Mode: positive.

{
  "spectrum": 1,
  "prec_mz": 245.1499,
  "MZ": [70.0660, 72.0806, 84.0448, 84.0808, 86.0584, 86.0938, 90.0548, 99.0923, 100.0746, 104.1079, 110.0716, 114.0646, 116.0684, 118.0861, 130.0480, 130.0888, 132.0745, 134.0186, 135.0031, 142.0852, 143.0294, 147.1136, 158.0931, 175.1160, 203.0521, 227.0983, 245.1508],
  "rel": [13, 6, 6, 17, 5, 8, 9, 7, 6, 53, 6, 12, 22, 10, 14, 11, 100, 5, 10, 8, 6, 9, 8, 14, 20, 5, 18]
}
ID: Tentative composition C11H21N2O4+. This scan alone may not settle the call. Elutes at 0.6 min.

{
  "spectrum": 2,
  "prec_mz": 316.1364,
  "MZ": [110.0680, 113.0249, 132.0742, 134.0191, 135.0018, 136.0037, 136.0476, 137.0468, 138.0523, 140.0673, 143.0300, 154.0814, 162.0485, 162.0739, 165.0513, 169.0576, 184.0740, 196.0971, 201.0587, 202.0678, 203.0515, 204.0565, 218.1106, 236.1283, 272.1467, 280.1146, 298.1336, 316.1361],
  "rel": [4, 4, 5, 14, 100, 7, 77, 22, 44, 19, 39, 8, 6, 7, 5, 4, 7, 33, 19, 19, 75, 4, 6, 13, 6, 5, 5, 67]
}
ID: Tentative composition C12H23NNaO7+. This scan alone may not settle the call. Elutes at 0.6 min.
Annotated peaks: 316.1361 C12H23NNaO7+ precursor; 272.1467 C11H23NNaO5+; 165.0513 C7H10NaO3+; 162.0739 C6H12NO4+; 154.0814 C6H13NNaO2+; 143.0300 C4H8NaO4+; 140.0673 C5H11NNaO2+

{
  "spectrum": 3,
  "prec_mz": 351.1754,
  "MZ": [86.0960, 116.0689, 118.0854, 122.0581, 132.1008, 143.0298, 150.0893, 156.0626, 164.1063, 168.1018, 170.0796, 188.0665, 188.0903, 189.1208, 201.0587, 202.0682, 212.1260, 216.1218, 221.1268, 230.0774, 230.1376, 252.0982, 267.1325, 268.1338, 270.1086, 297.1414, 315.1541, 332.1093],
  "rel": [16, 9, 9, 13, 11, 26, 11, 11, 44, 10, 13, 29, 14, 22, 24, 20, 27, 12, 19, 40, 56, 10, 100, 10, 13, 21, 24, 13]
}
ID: Tentative composition C14H27N2O8+. Elutes at 0.8 min.
Annotated peaks: 315.1541 C14H23N2O6+; 297.1414 C14H21N2O5+; 267.1325 C13H19N2O4+; 230.1376 C11H20NO4+; 221.1268 C12H17N2O2+; 216.1218 C10H18NO4+; 212.1260 C11H18NO3+; 202.0682 C8H12NO5+; 201.0587 C5H13O8+; 189.1208 C8H17N2O3+; 188.0903 C8H14NO4+; 170.0796 C8H12NO3+; 168.1018 C9H14NO2+; 164.1063 C10H14NO+; 156.0626 C7H10NO3+; 150.0893 C9H12NO+; 132.1008 C6H14NO2+; 122.0581 C7H8NO+; 118.0854 C5H12NO2+; 116.0689 C5H10NO2+; 86.0960 C5H12N+

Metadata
Source given for the study: food metagenome
Acquired on: maXis
Sample: extract: ethanol-water; method: C18 reverse phase, positive ESI, maXis Impact HD; material: food
Data set: GFOP - Food - Plate1-26;28
Accession: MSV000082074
